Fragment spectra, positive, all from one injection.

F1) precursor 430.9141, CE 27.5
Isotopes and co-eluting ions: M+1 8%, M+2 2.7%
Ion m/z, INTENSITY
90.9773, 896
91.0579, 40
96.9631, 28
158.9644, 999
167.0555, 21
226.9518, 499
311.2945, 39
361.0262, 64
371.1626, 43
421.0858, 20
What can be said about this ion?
Probably not a sample metabolite as such: salt cluster ion, C6H6O12Na7+. Confidence 0.84. tR 964 s.

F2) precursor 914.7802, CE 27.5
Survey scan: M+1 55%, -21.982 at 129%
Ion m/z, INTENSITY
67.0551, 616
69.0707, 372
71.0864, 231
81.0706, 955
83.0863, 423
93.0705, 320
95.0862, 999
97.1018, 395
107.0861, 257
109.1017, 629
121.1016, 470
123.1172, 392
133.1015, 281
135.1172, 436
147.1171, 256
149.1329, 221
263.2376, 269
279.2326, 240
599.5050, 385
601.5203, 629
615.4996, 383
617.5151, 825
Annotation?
Ion formula probably C57H104NO7+. tR 965 s.
Annotated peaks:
617.5151 = C39H69O5+
615.4996 = C39H67O5+
601.5203 = C39H69O4+
599.5050 = C39H67O4+
279.2326 = C18H31O2+
263.2376 = C18H31O+
147.1171 = C11H15+
133.1015 = C10H13+
109.1017 = C8H13+
107.0861 = C8H11+
97.1018 = C7H13+
95.0862 = C7H11+
93.0705 = C7H9+
83.0863 = C6H11+
81.0706 = C6H9+
71.0864 = C5H11+
69.0707 = C5H9+
67.0551 = C5H7+

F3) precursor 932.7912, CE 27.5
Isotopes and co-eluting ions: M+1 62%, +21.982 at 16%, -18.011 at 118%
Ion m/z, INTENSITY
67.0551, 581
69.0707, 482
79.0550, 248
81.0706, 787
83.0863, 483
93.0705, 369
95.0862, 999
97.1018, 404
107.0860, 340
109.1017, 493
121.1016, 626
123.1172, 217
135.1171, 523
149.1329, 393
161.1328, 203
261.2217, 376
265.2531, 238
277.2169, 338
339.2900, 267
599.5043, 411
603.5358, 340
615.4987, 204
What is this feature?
Ion formula probably C57H106NO8+. tR 966 s.
Annotated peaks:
603.5358 = C39H71O4+
599.5043 = C39H67O4+
339.2900 = C21H39O3+
277.2169 = C18H29O2+
265.2531 = C18H33O+
261.2217 = C18H29O+
161.1328 = C12H17+
109.1017 = C8H13+
107.0860 = C8H11+
97.1018 = C7H13+
95.0862 = C7H11+
93.0705 = C7H9+
83.0863 = C6H11+
81.0706 = C6H9+
79.0550 = C6H7+
69.0707 = C5H9+
67.0551 = C5H7+

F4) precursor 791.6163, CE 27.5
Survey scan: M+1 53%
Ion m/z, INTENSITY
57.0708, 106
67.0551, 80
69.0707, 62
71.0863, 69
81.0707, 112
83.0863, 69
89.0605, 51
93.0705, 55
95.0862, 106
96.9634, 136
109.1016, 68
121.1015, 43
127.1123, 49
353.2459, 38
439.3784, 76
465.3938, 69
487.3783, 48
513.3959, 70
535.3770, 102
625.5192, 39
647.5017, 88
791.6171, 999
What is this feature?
Small ions: 127.1123 C8H15O+, 109.1016 C8H13+, 95.0862 C7H11+, 93.0705 C7H9+, 89.0605 C4H9O2+, 83.0863 C6H11+, 81.0707 C6H9+, 71.0863 C5H11+, 69.0707 C5H9+, 67.0551 C5H7+, 57.0708 C4H9+. Often a marker: 89.0605 (polyethylene glycol unit); isomers are possible. tR 966 s.

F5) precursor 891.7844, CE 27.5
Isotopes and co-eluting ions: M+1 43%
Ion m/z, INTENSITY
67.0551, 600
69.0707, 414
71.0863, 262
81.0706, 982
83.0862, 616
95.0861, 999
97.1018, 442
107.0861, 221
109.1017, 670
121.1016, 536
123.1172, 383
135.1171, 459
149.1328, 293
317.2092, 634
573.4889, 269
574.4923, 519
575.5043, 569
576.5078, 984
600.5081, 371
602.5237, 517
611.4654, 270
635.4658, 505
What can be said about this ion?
Ion formula probably C55H104NO7+. tR 968 s.

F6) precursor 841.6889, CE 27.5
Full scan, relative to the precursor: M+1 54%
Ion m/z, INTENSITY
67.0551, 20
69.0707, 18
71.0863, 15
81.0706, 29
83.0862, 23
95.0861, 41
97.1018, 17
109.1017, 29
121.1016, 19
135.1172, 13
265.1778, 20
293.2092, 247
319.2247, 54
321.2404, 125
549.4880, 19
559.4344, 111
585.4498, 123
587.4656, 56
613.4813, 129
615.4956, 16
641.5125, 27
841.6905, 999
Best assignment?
Ion formula probably C51H94NaO7+. tR 968 s.
Annotated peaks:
841.6905 = C51H94NaO7+ precursor
641.5125 = C39H70NaO5+
613.4813 = C37H66NaO5+
587.4656 = C35H64NaO5+
585.4498 = C35H62NaO5+
559.4344 = C33H60NaO5+
549.4880 = C33H66NaO4+
321.2404 = C18H34NaO3+
319.2247 = C18H32NaO3+
293.2092 = C16H30NaO3+
265.1778 = C14H26NaO3+
109.1017 = C8H13+
97.1018 = C7H13+
95.0861 = C7H11+
83.0862 = C6H11+
81.0706 = C6H9+
71.0863 = C5H11+
69.0707 = C5H9+
67.0551 = C5H7+

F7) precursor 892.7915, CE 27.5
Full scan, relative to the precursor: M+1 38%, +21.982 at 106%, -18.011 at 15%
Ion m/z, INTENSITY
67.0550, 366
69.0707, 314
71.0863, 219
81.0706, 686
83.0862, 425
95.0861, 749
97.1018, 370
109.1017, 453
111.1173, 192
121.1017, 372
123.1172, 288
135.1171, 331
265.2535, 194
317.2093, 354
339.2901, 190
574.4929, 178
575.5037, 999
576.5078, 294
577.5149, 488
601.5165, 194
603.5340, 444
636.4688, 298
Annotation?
Ion formula probably C55H104NO7+. What was isolated is the M+2 isotope of that ion. Confidence 0.70. tR 969 s.

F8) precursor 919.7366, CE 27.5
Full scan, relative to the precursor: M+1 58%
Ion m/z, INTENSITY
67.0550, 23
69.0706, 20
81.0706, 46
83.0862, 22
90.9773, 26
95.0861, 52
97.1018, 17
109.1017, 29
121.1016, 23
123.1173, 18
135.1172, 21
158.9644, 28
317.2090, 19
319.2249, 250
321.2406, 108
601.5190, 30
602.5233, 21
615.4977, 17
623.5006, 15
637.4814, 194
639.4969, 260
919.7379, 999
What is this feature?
Ion formula probably C57H100NaO7+. tR 969 s.
Annotated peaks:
919.7379 = C57H100NaO7+ precursor
639.4969 = C39H68NaO5+
637.4814 = C39H66NaO5+
615.4977 = C37H68NaO5+
601.5190 = C37H70NaO4+
321.2406 = C18H34NaO3+
319.2249 = C18H32NaO3+
317.2090 = C18H30NaO3+
109.1017 = C8H13+
97.1018 = C7H13+
95.0861 = C7H11+
83.0862 = C6H11+
81.0706 = C6H9+
69.0706 = C5H9+
67.0550 = C5H7+

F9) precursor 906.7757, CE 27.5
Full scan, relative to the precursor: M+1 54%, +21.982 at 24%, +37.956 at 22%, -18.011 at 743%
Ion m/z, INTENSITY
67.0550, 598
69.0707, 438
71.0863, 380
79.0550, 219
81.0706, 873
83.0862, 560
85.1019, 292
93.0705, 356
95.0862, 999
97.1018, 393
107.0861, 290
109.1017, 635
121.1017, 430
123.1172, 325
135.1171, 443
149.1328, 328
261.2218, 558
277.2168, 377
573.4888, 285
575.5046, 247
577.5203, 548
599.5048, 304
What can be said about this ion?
Ion formula probably C55H104NO8+. tR 970 s.
Annotated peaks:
577.5203 = C37H69O4+
575.5046 = C37H67O4+
573.4888 = C37H65O4+
277.2168 = C18H29O2+
261.2218 = C18H29O+
109.1017 = C8H13+
107.0861 = C8H11+
97.1018 = C7H13+
95.0862 = C7H11+
93.0705 = C7H9+
85.1019 = C6H13+
83.0862 = C6H11+
81.0706 = C6H9+
79.0550 = C6H7+
71.0863 = C5H11+
69.0707 = C5H9+
67.0550 = C5H7+

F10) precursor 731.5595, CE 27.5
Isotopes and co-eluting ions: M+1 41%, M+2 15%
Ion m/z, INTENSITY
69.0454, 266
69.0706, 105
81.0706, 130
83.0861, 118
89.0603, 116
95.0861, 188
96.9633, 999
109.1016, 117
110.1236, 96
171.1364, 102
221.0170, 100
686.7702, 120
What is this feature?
Ion formula probably C41H80O8P+. A better scan would help confirm this. tR 971 s.

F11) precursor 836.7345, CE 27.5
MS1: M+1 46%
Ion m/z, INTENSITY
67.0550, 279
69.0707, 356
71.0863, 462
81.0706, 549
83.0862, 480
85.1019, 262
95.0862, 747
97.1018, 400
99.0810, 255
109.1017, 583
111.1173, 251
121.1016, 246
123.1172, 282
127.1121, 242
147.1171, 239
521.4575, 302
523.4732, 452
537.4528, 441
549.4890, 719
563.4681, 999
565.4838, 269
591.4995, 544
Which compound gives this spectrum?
Ion formula probably C51H98NO7+. tR 971 s.
Annotated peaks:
591.4995 = C37H67O5+
565.4838 = C35H65O5+
563.4681 = C35H63O5+
549.4890 = C35H65O4+
537.4528 = C33H61O5+
523.4732 = C33H63O4+
521.4575 = C33H61O4+
147.1171 = C11H15+
127.1121 = C8H15O+
111.1173 = C8H15+
109.1017 = C8H13+
99.0810 = C6H11O+
97.1018 = C7H13+
95.0862 = C7H11+
85.1019 = C6H13+
83.0862 = C6H11+
81.0706 = C6H9+
71.0863 = C5H11+
69.0707 = C5H9+
67.0550 = C5H7+

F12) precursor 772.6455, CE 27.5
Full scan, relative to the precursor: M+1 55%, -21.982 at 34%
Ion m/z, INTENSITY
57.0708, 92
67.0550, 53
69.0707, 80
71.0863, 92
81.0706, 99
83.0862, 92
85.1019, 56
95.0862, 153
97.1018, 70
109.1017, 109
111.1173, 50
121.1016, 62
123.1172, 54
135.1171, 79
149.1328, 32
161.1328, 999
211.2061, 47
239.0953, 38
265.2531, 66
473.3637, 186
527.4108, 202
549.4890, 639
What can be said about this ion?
Ion formula probably C48H86NO6+. tR 971 s.
Annotated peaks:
549.4890 = C35H65O4+
527.4108 = C34H55O4+
473.3637 = C30H49O4+
265.2531 = C18H33O+
211.2061 = C14H27O+
161.1328 = C12H17+
111.1173 = C8H15+
109.1017 = C8H13+
97.1018 = C7H13+
95.0862 = C7H11+
85.1019 = C6H13+
83.0862 = C6H11+
81.0706 = C6H9+
71.0863 = C5H11+
69.0707 = C5H9+
67.0550 = C5H7+
57.0708 = C4H9+

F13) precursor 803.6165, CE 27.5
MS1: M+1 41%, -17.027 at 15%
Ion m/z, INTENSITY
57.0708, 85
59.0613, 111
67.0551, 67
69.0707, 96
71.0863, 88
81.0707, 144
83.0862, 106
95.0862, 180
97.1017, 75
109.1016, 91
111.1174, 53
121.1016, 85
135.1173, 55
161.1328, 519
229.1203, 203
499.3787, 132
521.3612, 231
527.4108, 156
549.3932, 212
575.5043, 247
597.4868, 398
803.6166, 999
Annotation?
Ion formula probably C50H84NaO6+. tR 972 s.
Annotated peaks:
803.6166 = C50H84NaO6+ precursor
597.4868 = C37H66NaO4+
549.3932 = C34H54NaO4+
521.3612 = C32H50NaO4+
229.1203 = C13H18NaO2+
161.1328 = C12H17+
111.1174 = C8H15+
109.1016 = C8H13+
97.1017 = C7H13+
95.0862 = C7H11+
83.0862 = C6H11+
81.0707 = C6H9+
71.0863 = C5H11+
69.0707 = C5H9+
67.0551 = C5H7+
57.0708 = C4H9+

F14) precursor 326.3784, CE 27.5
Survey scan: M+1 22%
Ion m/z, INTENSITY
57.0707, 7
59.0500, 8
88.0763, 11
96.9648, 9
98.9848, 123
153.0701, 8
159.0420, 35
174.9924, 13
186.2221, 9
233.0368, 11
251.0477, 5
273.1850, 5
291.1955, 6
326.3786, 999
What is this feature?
Ion formula probably C22H48N+. tR 972 s.

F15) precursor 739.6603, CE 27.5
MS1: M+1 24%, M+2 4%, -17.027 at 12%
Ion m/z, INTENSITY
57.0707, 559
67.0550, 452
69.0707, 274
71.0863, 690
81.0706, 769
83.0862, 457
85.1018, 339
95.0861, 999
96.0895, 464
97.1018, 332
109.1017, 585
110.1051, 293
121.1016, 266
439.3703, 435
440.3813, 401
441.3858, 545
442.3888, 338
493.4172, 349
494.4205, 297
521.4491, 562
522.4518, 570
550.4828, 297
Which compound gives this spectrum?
Ion formula probably C44H87N2O6+. Another ion of the same compound would help confirm this. tR 973 s.

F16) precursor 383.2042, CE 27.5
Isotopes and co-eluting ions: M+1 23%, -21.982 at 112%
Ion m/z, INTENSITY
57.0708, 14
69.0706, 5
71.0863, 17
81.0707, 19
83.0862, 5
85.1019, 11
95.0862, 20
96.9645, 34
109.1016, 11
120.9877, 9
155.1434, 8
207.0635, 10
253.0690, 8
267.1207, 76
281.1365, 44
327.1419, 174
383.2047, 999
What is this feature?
[M+Na]+ of C18H32O7, probably Tributyl citrate, CCCCOC(=O)CC(O)(CC(=O)OCCCC)C(=O)OCCCC. Confidence 0.88. tR 974 s.
Annotated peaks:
383.2047 = C18H32NaO7+ precursor
327.1419 = C14H24NaO7+ (loss of C4H8)
281.1365 = C13H22NaO5+
267.1207 = C12H20NaO5+
253.0690 = C10H14NaO6+
207.0635 = C9H12NaO4+
155.1434 = C10H19O+
109.1016 = C8H13+
95.0862 = C7H11+
85.1019 = C6H13+
81.0707 = C6H9+
71.0863 = C5H11+
57.0708 = C4H9+
Structure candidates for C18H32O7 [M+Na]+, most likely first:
0.88 Tributyl citrate, CCCCOC(=O)CC(O)(CC(=O)OCCCC)C(=O)OCCCC
0.06 tris(2-methylpropyl) 2-hydroxypropane-1,2,3-tricarboxylate, CC(C)COC(=O)CC(O)(CC(=O)OCC(C)C)C(=O)OCC(C)C
0.06 none of these

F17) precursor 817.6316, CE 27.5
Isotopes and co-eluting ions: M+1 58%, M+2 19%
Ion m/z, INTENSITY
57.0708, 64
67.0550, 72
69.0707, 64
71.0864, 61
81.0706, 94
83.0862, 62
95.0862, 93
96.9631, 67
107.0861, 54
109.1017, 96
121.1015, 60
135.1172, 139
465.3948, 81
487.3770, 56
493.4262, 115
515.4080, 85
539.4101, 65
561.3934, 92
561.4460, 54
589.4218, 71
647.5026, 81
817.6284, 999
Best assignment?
Small ions: 109.1017 C8H13+, 107.0861 C8H11+, 95.0862 C7H11+, 83.0862 C6H11+, 81.0706 C6H9+, 71.0864 C5H11+, 69.0707 C5H9+, 67.0550 C5H7+, 57.0708 C4H9+. tR 974 s.

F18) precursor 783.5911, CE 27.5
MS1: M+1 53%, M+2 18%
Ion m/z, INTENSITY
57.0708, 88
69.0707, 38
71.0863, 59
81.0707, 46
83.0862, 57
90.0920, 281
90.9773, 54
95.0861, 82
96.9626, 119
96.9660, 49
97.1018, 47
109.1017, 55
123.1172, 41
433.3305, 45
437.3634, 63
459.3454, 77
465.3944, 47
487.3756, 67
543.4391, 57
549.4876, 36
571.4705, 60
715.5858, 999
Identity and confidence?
Composition C47H84KO6+; not identified further. Another ion of the same compound would help confirm this. tR 976 s.

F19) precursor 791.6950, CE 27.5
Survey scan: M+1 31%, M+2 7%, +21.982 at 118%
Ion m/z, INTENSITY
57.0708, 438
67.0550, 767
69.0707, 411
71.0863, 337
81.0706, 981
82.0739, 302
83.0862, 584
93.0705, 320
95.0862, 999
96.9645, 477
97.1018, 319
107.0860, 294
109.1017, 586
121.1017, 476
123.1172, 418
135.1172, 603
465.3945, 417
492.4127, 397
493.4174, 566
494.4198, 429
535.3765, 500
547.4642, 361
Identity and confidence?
Ion formula probably C49H92NO6+. What was isolated is the M+1 isotope of that ion. Confidence 0.72. tR 976 s.

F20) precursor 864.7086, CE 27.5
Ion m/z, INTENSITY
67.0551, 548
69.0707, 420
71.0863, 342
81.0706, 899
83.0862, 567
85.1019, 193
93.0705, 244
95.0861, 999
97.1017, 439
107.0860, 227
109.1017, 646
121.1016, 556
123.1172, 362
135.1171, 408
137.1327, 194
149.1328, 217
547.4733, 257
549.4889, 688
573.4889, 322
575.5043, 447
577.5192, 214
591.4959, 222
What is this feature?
Ion formula probably C55H94NO6+. The spectrum may be mixed. tR 977 s.
Annotated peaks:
575.5043 = C37H67O4+
573.4889 = C37H65O4+
549.4889 = C35H65O4+
547.4733 = C35H63O4+
137.1327 = C10H17+
109.1017 = C8H13+
107.0860 = C8H11+
97.1017 = C7H13+
95.0861 = C7H11+
93.0705 = C7H9+
85.1019 = C6H13+
83.0862 = C6H11+
81.0706 = C6H9+
71.0863 = C5H11+
69.0707 = C5H9+
67.0551 = C5H7+

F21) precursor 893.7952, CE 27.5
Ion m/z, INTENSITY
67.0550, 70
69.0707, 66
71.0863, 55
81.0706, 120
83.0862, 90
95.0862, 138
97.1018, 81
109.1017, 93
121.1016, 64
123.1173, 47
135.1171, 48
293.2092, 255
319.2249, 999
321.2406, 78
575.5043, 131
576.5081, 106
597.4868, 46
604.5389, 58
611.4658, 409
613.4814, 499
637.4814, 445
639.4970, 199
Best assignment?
Small ions: 109.1017 C8H13+, 97.1018 C7H13+, 95.0862 C7H11+, 83.0862 C6H11+, 81.0706 C6H9+, 71.0863 C5H11+, 69.0707 C5H9+, 67.0550 C5H7+. The spectrum may be mixed. tR 977 s.

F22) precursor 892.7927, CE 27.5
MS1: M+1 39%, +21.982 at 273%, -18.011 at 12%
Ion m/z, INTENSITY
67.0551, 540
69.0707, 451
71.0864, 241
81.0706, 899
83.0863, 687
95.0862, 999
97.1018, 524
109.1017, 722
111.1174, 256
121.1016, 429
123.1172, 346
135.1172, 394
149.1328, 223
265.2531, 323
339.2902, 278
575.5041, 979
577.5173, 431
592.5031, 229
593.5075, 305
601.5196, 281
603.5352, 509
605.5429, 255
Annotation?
Ion formula probably C55H106NO7+. Confidence 0.81. tR 979 s.
Annotated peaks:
605.5429 = C38H71NO4+•
575.5041 = C37H67O4+
339.2902 = C21H39O3+
265.2531 = C18H33O+
111.1174 = C8H15+
109.1017 = C8H13+
97.1018 = C7H13+
95.0862 = C7H11+
83.0863 = C6H11+
81.0706 = C6H9+
71.0864 = C5H11+
69.0707 = C5H9+
67.0551 = C5H7+

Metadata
Organism or sample type: Homo sapiens
Instrument: Thermo Q Exactive Orbitrap
Preparation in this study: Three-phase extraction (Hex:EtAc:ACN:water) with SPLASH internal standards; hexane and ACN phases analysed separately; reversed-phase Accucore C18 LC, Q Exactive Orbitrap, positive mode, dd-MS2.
Clinical group: healthy
Extract: hexane phase (neutral lipids)
Material: adipose tissue
This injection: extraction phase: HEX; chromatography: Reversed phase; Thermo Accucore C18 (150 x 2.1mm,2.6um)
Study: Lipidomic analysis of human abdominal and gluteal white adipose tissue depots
